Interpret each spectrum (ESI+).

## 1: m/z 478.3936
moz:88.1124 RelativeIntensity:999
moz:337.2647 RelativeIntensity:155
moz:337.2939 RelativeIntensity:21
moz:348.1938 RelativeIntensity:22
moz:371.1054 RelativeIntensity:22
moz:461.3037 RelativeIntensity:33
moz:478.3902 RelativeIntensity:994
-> Tentative composition C29H52NO4+. This scan alone may not settle the call. Eluted at 438 s.
Peak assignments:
m/z 88.1124 C5H14N+
m/z 478.3902 C29H52NO4+ precursor

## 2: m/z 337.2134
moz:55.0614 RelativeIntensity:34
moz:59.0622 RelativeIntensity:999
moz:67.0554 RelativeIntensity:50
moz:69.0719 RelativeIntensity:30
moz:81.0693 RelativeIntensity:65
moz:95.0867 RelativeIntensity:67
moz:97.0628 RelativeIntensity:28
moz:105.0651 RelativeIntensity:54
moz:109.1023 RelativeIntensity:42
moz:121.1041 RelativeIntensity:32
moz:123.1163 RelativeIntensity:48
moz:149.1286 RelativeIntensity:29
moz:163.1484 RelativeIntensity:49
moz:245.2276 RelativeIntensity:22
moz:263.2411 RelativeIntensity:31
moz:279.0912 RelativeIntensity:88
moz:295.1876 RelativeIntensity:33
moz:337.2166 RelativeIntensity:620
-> Small ions: 105.0651 C3H9N2O2+, 81.0693 C6H9+. Eluted at 453 s.

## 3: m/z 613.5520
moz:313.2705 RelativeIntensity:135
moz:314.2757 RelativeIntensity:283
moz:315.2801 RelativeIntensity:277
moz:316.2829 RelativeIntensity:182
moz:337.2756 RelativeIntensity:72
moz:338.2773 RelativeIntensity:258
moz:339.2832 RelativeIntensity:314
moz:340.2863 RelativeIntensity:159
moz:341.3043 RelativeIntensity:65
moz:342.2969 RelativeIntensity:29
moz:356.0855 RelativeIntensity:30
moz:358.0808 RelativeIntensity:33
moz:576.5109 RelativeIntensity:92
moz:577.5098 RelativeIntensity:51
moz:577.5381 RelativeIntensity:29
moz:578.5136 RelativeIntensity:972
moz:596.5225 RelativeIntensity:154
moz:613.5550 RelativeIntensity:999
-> Tentative composition C36H73N2O5+. Eluted at 454 s.
Peak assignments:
m/z 315.2801 C21H35N2+
m/z 316.2829 C18H38NO3+
m/z 340.2863 C20H38NO3+
m/z 341.3043 C21H41O3+
m/z 578.5136 C36H68NO4+ (loss of H2O + NH3)
m/z 596.5225 C36H70NO5+ (loss of NH3)
m/z 613.5550 C36H73N2O5+ precursor

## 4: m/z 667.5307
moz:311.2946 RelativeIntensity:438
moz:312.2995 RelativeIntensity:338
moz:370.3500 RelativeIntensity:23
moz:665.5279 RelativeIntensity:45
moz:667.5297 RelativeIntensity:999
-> Tentative composition C41H72NaO5+. Eluted at 469 s.
Peak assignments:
m/z 311.2946 C20H39O2+

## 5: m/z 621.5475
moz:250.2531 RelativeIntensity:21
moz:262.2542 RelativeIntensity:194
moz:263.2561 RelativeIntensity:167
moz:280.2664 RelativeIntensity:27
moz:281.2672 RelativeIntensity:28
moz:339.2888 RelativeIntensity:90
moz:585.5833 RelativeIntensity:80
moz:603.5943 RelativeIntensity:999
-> Tentative composition C39H73O5+. Some main peaks are unassigned, so the spectrum may be mixed. Eluted at 484 s.

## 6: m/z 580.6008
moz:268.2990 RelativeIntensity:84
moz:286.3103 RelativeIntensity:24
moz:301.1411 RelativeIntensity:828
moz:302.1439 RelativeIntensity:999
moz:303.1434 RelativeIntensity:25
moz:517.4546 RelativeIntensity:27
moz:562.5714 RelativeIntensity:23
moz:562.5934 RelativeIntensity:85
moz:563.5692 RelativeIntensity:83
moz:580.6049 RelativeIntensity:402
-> Tentative composition C38H78NO2+. Some main peaks are unassigned, so the spectrum may be mixed. Eluted at 510 s.

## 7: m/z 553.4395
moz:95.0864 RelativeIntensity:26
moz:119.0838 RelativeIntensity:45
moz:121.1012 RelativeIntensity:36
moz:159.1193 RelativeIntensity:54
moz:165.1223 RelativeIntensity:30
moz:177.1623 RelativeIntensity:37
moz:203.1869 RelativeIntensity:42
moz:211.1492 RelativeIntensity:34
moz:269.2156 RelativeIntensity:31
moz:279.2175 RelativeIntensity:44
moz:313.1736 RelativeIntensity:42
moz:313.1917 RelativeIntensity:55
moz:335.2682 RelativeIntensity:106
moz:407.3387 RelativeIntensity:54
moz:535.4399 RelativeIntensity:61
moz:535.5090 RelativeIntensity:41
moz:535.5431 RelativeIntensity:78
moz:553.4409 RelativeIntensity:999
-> Small ions: 165.1223 C6H17N2O3+, 121.1012 C9H13+, 95.0864 C7H11+. Eluted at 523 s.

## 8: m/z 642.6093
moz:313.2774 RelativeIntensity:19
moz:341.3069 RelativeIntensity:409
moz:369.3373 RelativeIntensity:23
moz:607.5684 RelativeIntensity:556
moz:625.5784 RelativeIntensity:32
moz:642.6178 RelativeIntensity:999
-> Precursor loses H2O + NH3 to 607.5684. Formula candidates: C39H80NO5+ 0.38. Eluted at 528 s.

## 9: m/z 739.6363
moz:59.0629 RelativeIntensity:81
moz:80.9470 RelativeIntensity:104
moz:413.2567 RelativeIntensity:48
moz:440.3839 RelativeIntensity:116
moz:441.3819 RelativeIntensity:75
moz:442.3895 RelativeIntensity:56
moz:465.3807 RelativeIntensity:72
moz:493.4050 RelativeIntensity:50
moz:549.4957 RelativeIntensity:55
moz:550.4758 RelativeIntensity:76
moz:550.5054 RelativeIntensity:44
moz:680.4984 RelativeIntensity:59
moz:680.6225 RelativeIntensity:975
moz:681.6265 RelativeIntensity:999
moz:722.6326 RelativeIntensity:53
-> Formula candidates: C47H83N2O4+ 0.14. Eluted at 551 s.

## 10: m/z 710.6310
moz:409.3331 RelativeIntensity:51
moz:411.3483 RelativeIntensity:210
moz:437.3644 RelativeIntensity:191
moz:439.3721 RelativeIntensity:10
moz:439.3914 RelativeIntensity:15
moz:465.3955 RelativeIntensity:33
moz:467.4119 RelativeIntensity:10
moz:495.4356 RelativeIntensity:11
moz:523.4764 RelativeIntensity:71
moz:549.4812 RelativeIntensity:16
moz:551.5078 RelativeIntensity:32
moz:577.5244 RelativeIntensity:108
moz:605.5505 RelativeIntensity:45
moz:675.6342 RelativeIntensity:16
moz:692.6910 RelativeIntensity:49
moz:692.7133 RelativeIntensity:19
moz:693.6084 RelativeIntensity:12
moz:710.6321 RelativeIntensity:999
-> The ion is C43H84NO6+. This scan alone may not settle the call. Eluted at 554 s.
Peak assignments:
m/z 409.3331 C25H45O4+
m/z 411.3483 C25H47O4+
m/z 437.3644 C27H49O4+
m/z 465.3955 C29H53O4+
m/z 467.4119 C29H55O4+
m/z 577.5244 C40H67NO+•
m/z 605.5505 C39H73O4+
m/z 710.6321 C43H84NO6+ precursor

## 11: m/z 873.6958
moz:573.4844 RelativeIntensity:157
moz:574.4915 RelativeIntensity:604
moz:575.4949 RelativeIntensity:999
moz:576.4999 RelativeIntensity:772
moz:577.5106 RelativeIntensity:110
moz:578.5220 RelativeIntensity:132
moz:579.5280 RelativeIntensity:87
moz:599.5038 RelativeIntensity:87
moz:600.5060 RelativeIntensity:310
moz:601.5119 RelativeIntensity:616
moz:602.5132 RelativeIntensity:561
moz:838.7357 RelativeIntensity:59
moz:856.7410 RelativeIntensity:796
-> The ion is C55H94NaO6+. Another ion of the same compound would help confirm this. Eluted at 595 s.

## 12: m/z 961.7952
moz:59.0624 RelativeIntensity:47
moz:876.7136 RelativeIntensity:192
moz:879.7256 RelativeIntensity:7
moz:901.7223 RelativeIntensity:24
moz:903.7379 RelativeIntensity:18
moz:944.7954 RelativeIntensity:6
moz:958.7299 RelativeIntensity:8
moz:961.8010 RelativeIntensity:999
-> Tentative composition C61H105N2O6+. Another ion of the same compound would help confirm this. Eluted at 598 s.

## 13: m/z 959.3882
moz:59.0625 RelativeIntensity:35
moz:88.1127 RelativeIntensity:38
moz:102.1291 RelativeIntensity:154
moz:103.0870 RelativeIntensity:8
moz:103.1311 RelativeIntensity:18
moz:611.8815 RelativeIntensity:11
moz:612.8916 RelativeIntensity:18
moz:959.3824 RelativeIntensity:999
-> Small ions: 103.0870 C4H11N2O+, 88.1127 C5H14N+. Eluted at 626 s.

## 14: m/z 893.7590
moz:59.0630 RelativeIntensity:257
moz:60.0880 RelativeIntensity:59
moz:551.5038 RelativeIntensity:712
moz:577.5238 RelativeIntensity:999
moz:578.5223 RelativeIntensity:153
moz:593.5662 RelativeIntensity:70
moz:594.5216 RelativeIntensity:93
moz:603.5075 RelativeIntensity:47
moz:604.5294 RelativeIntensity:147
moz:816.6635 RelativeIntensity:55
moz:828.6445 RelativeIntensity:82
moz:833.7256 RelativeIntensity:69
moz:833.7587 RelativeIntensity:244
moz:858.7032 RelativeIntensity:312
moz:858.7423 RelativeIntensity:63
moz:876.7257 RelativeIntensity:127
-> The ion is C56H102NaO6+. Another ion of the same compound would help confirm this. Eluted at 633 s.

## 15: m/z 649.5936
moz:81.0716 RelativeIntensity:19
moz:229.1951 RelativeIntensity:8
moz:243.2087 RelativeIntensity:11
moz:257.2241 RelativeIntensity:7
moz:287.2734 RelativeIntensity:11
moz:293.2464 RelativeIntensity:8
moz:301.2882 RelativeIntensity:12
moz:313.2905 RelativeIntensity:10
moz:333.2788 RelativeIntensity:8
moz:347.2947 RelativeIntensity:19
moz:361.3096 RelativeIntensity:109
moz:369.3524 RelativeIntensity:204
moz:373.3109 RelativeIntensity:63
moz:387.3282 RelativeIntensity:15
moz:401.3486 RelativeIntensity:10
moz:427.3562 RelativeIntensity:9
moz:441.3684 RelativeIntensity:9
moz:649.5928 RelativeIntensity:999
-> Tentatively the lipid CE 18:2 (C45H76O2, [M+H]+). Eluted at 640 s.
Peak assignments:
m/z 243.2087 C18H27+
m/z 287.2734 C21H35+
m/z 301.2882 C22H37+
m/z 313.2905 C23H37+
m/z 333.2788 C22H37O2+
m/z 347.2947 C23H39O2+
m/z 361.3096 C24H41O2+
m/z 369.3524 C27H45+
m/z 373.3109 C25H41O2+
m/z 427.3562 C29H47O2+
m/z 649.5928 C45H77O2+ precursor

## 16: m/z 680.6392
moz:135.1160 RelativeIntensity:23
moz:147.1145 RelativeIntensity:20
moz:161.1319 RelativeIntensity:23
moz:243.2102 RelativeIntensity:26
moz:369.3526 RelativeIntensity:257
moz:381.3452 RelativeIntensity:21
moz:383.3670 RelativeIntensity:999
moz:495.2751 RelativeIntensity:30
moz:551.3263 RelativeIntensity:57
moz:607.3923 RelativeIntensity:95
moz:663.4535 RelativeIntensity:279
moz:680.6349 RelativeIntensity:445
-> Likely SE 28:1/18:2, CCCCCC=CCC=CCCCCCCCC(=O)OC1CCC2(C)C(=CCC3C2CCC2(C)C(C(C)CCC(C)C(C)C)CCC32)C1 or a close isomer (C46H78O2, [M+NH4]+). Eluted at 650 s.
Peak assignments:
m/z 369.3526 C27H45+
m/z 383.3670 C28H47+
m/z 680.6349 C46H82NO2+ precursor
Candidates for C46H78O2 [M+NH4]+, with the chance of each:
SE 28:1/18:2, CCCCCC=CCC=CCCCCCCCC(=O)OC1CCC2(C)C(=CCC3C2CCC2(C)C(C(C)CCC(C)C(C)C)CCC32)C1, p=0.46
CCCCCC=CCC=CCCCCCCCC(=O)OC1CCC2(C)C(=CCC3(C)C2CCC2(C)C(C(C)CCCC(C)C)CCC23)C1, p=0.12
CCCCCC=CCC=CCCCCCCCC(=O)OC1CCC2(C)C(=CCC3C2CCC2(C)C(C(C)CCCCC(C)C)CCC32)C1, p=0.04
not listed, p=0.38

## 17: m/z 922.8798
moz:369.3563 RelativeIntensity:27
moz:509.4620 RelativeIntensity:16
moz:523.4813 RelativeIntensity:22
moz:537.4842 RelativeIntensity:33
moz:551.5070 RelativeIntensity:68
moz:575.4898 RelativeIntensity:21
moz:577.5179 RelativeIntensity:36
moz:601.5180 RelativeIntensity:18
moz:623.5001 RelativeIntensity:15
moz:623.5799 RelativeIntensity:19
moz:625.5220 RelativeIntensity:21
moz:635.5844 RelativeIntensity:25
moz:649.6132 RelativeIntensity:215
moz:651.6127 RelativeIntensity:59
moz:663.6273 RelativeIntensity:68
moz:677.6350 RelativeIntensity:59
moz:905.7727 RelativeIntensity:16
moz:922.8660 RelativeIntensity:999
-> The ion is C58H116NO6+. This scan alone may not settle the call. Eluted at 682 s.
Peak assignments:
m/z 537.4842 C34H65O4+
m/z 649.6132 C42H81O4+
m/z 663.6273 C43H83O4+

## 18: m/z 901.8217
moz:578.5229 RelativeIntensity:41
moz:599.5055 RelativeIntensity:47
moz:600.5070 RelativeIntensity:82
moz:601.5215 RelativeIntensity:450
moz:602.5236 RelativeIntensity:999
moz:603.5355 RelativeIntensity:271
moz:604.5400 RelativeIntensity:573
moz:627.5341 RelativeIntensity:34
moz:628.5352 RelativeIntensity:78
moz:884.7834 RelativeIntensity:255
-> Tentative composition C58H109O6+. Eluted at 717 s.
Peak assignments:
m/z 601.5215 C39H69O4+
m/z 602.5236 C39H70O4+•
m/z 603.5355 C39H71O4+
m/z 604.5400 C39H72O4+•

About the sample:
Study organism: Homo sapiens
Method: reversed-phase LC-MS QTOF positive mode
Neuropathy: Neuropathy
Clinical group: Pre-diabetic
Title: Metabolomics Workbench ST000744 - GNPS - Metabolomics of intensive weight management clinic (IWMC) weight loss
